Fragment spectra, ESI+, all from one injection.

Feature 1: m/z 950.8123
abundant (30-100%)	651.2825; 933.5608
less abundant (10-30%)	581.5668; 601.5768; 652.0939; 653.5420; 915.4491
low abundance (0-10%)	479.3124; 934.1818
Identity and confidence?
Ion formula probably C61H108NO6+. Some main peaks are unassigned, so the spectrum may be mixed. Elutes at 23.6 min.

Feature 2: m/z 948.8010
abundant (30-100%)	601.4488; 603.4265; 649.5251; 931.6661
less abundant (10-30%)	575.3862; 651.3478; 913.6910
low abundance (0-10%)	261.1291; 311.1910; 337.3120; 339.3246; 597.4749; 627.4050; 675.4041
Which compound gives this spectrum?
Ion formula probably C61H106NO6+. Some main peaks are unassigned, so the spectrum may be mixed. Elutes at 23.8 min.

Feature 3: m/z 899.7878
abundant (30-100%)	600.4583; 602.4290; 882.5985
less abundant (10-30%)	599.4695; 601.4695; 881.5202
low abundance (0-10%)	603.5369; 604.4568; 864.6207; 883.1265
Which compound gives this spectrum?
Ion formula probably C57H104NO6+. The selected precursor is its M+1 isotope peak. Elutes at 24.1 min.

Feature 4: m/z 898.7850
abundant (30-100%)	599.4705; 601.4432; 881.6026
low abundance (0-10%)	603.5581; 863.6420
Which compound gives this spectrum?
Ion formula probably C57H104NO6+. This scan alone may not settle the call. Some main peaks are unassigned, so the spectrum may be mixed. Elutes at 24.2 min.

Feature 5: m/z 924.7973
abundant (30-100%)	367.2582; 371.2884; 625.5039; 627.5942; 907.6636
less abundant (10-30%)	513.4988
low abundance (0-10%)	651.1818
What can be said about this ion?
Ion formula probably C59H106NO6+. Some main peaks are unassigned, so the spectrum may be mixed. Elutes at 24.2 min.

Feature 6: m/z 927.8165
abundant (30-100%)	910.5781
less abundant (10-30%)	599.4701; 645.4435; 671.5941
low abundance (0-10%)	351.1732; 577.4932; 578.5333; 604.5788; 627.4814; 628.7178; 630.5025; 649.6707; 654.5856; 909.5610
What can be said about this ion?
Ion formula probably C59H108NO6+. The selected precursor is its M+1 isotope peak. Elutes at 24.4 min.

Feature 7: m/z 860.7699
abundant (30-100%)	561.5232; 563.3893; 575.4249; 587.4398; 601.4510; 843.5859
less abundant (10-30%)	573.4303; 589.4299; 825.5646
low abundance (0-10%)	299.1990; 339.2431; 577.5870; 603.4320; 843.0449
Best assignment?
Ion formula probably C54H102NO6+. This scan alone may not settle the call. Some main peaks are unassigned, so the spectrum may be mixed. Elutes at 24.4 min.

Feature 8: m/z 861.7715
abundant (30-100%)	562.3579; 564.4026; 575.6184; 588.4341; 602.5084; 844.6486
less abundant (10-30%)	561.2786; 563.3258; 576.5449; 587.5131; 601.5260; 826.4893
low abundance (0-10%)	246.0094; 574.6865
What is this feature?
Ion formula probably C54H102NO6+. The selected precursor is its M+1 isotope peak. Elutes at 24.4 min.

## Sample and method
Organism: Mus musculus
Acquired on: LTQ-FT Thermo Scientific
Study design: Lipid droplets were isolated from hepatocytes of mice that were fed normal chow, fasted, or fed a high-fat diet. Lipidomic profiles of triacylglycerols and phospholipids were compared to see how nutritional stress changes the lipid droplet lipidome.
Treatment: fasted, normal chow diet
Genotype: wild type
Material: hepatocyte lipid droplets
Method: TG positive mode LC-MS, LTQ ion trap
Study: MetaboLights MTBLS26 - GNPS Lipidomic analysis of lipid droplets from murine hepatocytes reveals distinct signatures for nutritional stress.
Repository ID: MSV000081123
